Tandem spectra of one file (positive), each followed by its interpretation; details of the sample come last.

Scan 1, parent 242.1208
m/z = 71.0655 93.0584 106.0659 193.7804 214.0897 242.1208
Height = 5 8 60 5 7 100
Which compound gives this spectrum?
Neutral losses: C2H4 to 214.0897. Small ions: 106.0659 C7H8N+. Candidate ion formulas, none certain: C12H20NO2S+ (59% of fragment height). It comes off at 4.6 min. CE 40.

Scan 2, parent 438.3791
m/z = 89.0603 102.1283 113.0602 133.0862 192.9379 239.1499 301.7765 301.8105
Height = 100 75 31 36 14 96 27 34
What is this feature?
Ion formula probably C23H52NO6+. (p = 0.75). It comes off at 4.6 min. CE 40.
Annotated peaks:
  113.0602 C6H9O2+
  239.1499 C10H23O6+ (loss of C13H29N)

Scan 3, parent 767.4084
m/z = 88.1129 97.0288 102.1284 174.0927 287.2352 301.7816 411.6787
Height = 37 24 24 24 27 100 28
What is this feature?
Small ions: 102.1284 C6H16N+, 97.0288 C5H5O2+, 88.1129 C5H14N+. It comes off at 4.6 min. CE 40.

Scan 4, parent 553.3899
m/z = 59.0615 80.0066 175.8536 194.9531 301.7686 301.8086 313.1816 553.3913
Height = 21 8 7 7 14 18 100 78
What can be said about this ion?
Ion formula C30H58NaO5S+; adduct and structure open. This ion alone may not settle the call. It comes off at 4.6 min. CE 40.

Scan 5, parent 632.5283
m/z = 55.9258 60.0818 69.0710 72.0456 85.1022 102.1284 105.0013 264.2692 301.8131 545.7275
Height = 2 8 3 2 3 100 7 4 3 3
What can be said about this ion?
Small ions: 102.1284 C6H16N+. It comes off at 4.6 min. CE 40.

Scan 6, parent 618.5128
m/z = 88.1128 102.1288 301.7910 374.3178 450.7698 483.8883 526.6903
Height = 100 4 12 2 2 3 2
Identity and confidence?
Small ions: 88.1128 C5H14N+. Candidate ion formulas, none certain: C35H72NO5S+ (55% of fragment height). It comes off at 4.6 min. CE 40.

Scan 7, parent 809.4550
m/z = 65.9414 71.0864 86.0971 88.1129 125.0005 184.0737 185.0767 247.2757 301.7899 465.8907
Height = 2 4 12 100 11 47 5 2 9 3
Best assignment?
Small ions: 88.1129 C5H14N+, 86.0971 C5H12N+. It comes off at 4.6 min. CE 40.

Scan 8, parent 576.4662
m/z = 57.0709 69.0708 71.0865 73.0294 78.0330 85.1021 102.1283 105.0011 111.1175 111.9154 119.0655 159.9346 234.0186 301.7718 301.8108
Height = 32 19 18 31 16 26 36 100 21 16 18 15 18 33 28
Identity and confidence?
Small ions: 111.1175 C8H15+, 102.1283 C6H16N+, 85.1021 C6H13+, 73.0294 C3H5O2+, 71.0865 C5H11+, 69.0708 C5H9+. It comes off at 4.6 min. CE 40.

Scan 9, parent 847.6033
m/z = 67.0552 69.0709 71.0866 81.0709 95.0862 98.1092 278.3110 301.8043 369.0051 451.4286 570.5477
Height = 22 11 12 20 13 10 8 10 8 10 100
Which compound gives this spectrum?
Small ions: 95.0862 C7H11+, 81.0709 C6H9+. It comes off at 4.6 min. CE 40.

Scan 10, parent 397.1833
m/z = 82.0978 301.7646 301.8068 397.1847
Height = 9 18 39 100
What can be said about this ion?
Ion formula C18H30NaO8+; adduct and structure open. This ion alone may not settle the call. It comes off at 4.6 min. CE 40.

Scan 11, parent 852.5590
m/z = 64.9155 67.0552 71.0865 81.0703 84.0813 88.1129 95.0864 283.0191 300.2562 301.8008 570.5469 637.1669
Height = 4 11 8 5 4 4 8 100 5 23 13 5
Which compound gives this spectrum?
Ion formula C43H83NO13P+; adduct and structure open. This scan alone may not settle the call. It comes off at 4.6 min. CE 40.

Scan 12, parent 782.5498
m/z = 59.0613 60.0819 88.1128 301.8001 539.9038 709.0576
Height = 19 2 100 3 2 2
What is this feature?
Small ions: 88.1128 C5H14N+, 59.0613 C2H7N2+. It comes off at 4.6 min. CE 40.

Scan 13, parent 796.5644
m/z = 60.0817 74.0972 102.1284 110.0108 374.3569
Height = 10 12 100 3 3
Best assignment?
Small ions: 102.1284 C6H16N+, 74.0972 C4H12N+. It comes off at 4.6 min. CE 40.

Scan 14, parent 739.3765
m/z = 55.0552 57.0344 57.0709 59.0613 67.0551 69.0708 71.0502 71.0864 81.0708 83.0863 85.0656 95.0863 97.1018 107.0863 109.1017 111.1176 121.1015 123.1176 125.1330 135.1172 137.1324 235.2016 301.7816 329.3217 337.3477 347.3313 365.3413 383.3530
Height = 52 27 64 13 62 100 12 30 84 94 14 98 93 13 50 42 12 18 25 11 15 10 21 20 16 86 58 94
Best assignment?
Small ions: 125.1330 C9H17+, 123.1176 C9H15+, 121.1015 C9H13+, 111.1176 C8H15+, 109.1017 C8H13+, 107.0863 C8H11+, 97.1018 C7H13+, 95.0863 C7H11+, 85.0656 C5H9O+, 83.0863 C6H11+, 81.0708 C6H9+, 71.0864 C5H11+, 69.0708 C5H9+, 67.0551 C5H7+, 59.0613 C2H7N2+. It comes off at 4.6 min. CE 40.

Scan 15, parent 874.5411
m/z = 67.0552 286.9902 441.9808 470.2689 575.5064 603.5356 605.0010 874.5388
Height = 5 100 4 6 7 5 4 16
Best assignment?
Ion formula C43H82NNaO13P+; adduct and structure open. This ion alone may not settle the call. It comes off at 4.6 min. CE 40.

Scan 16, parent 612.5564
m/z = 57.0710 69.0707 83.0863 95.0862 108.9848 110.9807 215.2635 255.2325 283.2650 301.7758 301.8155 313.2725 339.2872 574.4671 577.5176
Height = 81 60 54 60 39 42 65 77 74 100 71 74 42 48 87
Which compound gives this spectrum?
Ion formula probably C37H74NO5+. It comes off at 4.6 min. CE 40.

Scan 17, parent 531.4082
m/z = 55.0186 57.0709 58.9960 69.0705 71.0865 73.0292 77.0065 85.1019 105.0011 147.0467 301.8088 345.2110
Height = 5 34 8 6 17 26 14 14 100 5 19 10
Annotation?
[M+H]+ of C30H58O5S; probably CCCCCCCCCCCCOC(=O)CCSCCC(=O)OCCCCCCC(O)CCCCC or a near isomer. Class: Carboxylic acids and derivatives. (p = 0.85). It comes off at 4.6 min. CE 40.
Possible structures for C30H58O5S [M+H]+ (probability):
  Didodecyl 3,3'-sulphinylbispropionate, CCCCCCCCCCCCOC(=O)CC[S+]([O-])CCC(=O)OCCCCCCCCCCCC (30%)
  CCCCCCCCCCCCOC(=O)CCSCCC(=O)OCCCCCCC(O)CCCCC (5%)
  CCCCCCCCCCCCOC(=O)CCSCC(O)C(=O)OCCCCCCCCCCCC (4%)
  CC(C)CCCCCCCCCOC(=O)CC[S+]([O-])CCC(=O)OCCCCCCCCCC(C)C (in silico) (3%)
  CCCCCCCCCCCCOC(=O)CCSCCC(=O)OCCCCCCCCCCCCO (in silico) (3%)
  other (55%)
Annotated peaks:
  55.0186 C3H3O+
  57.0709 C4H9+
  58.9960 C2H3S+
  69.0705 C5H9+
  71.0865 C5H11+
  73.0292 C3H5O2+
  77.0065 C2H5OS+
  85.1019 C6H13+
  105.0011 C3H5O2S+
  345.2110 C18H33O4S+ (loss of C12H26O)

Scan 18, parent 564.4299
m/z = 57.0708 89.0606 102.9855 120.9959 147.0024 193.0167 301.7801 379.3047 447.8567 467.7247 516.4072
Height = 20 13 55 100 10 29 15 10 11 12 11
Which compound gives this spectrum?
Ion C30H62NO6S+, likely [M+NH4]+ of C30H58O6S; structure open. (p = 0.79). It comes off at 4.7 min. CE 40.
Possible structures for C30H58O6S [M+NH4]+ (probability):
  Propanoic acid, 3,3'-sulfonylbis-, didodecyl ester, CCCCCCCCCCCCOC(=O)CCS(=O)(=O)CCC(=O)OCCCCCCCCCCCC (46%)
  other (54%)
Annotated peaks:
  57.0708 C4H9+
  102.9855 C3H3O2S+
  120.9959 C3H5O3S+

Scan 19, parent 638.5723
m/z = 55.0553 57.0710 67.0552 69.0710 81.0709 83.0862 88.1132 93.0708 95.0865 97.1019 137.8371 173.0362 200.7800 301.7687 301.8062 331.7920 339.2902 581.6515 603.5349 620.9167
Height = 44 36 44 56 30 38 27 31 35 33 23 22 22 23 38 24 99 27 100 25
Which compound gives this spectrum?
Ion formula C39H76NO5+; adduct and structure open. It comes off at 4.7 min. CE 40.

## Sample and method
Mass spectrometer: Thermo Q Exactive HF hybrid Orbitrap
Run type: blank
Dataset: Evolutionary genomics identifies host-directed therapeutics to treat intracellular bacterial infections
